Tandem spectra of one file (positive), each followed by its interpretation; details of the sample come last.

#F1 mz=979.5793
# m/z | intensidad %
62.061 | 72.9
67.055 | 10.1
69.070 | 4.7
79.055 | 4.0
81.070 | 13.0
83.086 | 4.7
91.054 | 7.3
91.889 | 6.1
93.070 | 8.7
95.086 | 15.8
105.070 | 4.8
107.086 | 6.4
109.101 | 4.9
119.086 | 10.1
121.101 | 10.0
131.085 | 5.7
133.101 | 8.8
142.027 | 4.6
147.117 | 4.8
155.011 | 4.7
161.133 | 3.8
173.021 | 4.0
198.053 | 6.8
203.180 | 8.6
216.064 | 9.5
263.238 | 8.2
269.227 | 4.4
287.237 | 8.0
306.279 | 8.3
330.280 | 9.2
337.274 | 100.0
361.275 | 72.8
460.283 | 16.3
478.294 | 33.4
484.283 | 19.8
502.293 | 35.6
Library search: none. No formula scored well. Retention 10.8 min.

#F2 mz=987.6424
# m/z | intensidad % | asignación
54.925 | 1.6 | 
60.081 | 3.6 | 
68.924 | 1.3 | 
84.986 | 1.5 | 
86.097 | 14.0 | C5H12N+
104.107 | 100.0 | C5H14NO+
125.000 | 3.2 | 
184.049 | 2.0 | 
184.074 | 97.4 | C5H15NO4P+
258.110 | 1.6 | 
311.257 | 2.5 | 
399.001 | 1.6 | 
476.314 | 7.6 | C24H47NO6P+
494.325 | 37.4 | C24H49NO7P+
530.191 | 1.8 | 
652.498 | 2.0 | 
Tentative composition C48H97N2O14P2+. Retention 10.6 min.

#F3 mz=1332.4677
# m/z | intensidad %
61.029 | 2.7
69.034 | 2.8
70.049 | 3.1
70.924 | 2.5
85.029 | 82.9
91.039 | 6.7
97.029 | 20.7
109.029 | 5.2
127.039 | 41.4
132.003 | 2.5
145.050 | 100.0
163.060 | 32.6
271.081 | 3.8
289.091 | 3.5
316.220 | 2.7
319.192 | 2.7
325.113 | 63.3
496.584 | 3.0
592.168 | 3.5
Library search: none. No formula scored well. Retention 0.9 min.

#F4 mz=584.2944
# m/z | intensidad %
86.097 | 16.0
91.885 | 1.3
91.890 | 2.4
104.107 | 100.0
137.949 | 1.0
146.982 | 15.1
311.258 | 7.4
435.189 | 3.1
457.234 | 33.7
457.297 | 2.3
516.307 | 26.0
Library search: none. No formula scored well. Retention 10.6 min.

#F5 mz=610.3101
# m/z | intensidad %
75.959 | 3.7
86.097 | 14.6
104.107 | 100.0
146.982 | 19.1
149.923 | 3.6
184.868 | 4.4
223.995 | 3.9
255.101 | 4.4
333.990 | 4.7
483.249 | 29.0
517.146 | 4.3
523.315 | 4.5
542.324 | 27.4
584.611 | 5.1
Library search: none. No formula scored well. Retention 10.8 min.

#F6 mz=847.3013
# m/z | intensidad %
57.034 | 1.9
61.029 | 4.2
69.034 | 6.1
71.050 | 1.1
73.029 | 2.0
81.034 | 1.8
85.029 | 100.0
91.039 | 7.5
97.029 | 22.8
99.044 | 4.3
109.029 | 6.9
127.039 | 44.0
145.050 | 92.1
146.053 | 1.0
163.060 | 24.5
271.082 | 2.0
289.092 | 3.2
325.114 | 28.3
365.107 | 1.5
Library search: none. No formula scored well. Retention 0.7 min.

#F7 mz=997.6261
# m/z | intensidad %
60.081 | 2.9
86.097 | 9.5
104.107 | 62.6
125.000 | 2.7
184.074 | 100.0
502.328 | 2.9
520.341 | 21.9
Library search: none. No formula scored well. Retention 10.8 min.

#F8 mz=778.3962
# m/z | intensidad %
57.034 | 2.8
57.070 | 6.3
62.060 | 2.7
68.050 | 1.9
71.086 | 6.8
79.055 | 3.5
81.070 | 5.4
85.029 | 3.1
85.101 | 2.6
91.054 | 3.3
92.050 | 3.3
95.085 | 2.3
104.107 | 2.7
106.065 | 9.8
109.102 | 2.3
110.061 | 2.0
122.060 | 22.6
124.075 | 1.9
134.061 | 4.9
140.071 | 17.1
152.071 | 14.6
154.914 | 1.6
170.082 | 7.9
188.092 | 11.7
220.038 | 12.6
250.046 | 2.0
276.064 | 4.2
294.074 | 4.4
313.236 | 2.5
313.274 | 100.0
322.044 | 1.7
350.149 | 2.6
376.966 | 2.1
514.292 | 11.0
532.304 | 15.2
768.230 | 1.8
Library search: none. No formula scored well. Retention 10.6 min.

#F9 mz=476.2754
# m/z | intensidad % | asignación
55.055 | 1.8 | 
57.034 | 5.2 | C3H5O+
57.070 | 17.0 | C4H9+
67.055 | 2.8 | 
69.070 | 4.7 | C5H9+
71.086 | 15.3 | C5H11+
81.070 | 6.5 | C6H9+
83.086 | 6.0 | C6H11+
85.101 | 10.3 | C6H13+
91.885 | 1.1 | 
91.890 | 1.6 | 
93.070 | 1.8 | 
95.086 | 11.1 | C7H11+
97.101 | 4.2 | C7H13+
109.101 | 5.6 | C8H13+
111.117 | 1.3 | 
120.966 | 92.9 | 
123.117 | 3.7 | 
135.117 | 1.5 | 
137.133 | 1.9 | 
145.998 | 6.2 | C2H6NNaO3P+
164.009 | 84.6 | C2H8NNaO4P+
176.992 | 1.5 | 
183.053 | 1.4 | 
191.174 | 1.1 | 
195.003 | 5.1 | C3H9NaO6P+
239.239 | 2.5 | 
257.249 | 5.9 | C16H33O2+
313.247 | 1.7 | 
313.274 | 100.0 | C19H37O3+
335.256 | 5.1 | C19H36NaO3+
384.986 | 1.3 | 
415.225 | 2.1 | 
433.173 | 2.1 | 
433.234 | 59.9 | C19H39NaO7P+ loss of C2H5N
476.276 | 27.5 | C21H44NNaO7P+ (precursor)
Likely formula C21H44NO7P ([M+Na]+, ion C21H44NNaO7P+). Retention 10.9 min.

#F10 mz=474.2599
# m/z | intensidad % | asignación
67.055 | 3.1 | 
69.070 | 2.4 | 
71.994 | 1.5 | 
81.070 | 2.2 | 
83.086 | 2.1 | 
90.876 | 1.8 | 
120.966 | 13.9 | 
121.102 | 3.0 | 
144.101 | 1.7 | 
145.998 | 4.7 | C2H6NNaO3P+
164.009 | 3.2 | 
176.992 | 2.4 | 
195.003 | 11.9 | C3H9NaO6P+
311.258 | 31.1 | C19H35O3+
351.253 | 5.3 | 
413.207 | 30.4 | C19H35NaO6P+ loss of C2H7NO
427.108 | 2.3 | 
431.171 | 1.8 | 
431.218 | 100.0 | C19H37NaO7P+ loss of C2H5N
468.192 | 1.9 | 
474.260 | 22.8 | C21H42NNaO7P+ (precursor)
Tentatively the lipid LPE 16:1 (C21H42NO7P, [M+Na]+). Retention 10.6 min.

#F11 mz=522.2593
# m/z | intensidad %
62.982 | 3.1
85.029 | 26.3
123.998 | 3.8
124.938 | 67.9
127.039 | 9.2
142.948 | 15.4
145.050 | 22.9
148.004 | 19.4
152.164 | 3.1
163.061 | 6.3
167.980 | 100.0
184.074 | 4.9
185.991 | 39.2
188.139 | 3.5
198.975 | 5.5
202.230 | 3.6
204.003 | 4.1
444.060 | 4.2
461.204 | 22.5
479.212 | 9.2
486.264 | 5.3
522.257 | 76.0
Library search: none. No formula scored well. Retention 10.7 min.

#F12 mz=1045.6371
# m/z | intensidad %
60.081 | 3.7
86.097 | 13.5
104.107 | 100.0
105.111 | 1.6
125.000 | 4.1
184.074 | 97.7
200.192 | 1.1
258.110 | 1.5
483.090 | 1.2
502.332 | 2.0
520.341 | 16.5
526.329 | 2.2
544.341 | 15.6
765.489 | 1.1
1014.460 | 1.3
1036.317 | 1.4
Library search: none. No formula scored well. Retention 10.8 min.

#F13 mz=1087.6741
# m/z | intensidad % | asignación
60.081 | 5.4 | C3H10N+
86.097 | 17.0 | C5H12N+
104.107 | 100.0 | C5H14NO+
105.110 | 1.2 | 
125.000 | 5.0 | C2H6O4P+
184.074 | 90.6 | C5H15NO4P+
520.341 | 6.5 | 
526.329 | 1.7 | 
544.340 | 8.8 | 
568.342 | 3.6 | 
Tentative composition C56H101N2O14P2+. Retention 10.8 min.

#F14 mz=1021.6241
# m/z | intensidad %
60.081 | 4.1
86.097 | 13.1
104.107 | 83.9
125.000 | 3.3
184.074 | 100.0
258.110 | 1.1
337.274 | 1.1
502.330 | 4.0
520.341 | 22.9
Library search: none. No formula scored well. Retention 10.8 min.

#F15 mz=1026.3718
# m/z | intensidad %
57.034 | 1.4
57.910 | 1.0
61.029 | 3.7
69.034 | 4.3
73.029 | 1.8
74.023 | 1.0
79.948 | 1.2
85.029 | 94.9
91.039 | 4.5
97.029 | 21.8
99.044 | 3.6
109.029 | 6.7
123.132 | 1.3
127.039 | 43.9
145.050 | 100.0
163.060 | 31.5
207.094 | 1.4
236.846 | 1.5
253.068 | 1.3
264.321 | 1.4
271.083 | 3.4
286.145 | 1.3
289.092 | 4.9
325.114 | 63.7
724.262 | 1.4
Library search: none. No formula scored well. Retention 0.8 min.

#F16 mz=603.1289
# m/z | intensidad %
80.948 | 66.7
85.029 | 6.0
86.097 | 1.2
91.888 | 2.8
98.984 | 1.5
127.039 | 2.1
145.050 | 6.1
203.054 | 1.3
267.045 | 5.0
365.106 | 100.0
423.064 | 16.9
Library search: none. No formula scored well. Precursor loses C6H12O6 to 423.064. Retention 0.7 min.

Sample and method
Mass spectrometer: Q Exactive
Study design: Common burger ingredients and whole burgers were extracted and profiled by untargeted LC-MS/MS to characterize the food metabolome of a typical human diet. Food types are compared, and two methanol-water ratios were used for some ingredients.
Extract: methanol-water 1:1
Material: Mayonnaise
Method: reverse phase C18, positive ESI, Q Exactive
Title: Burger ingredients common human diet
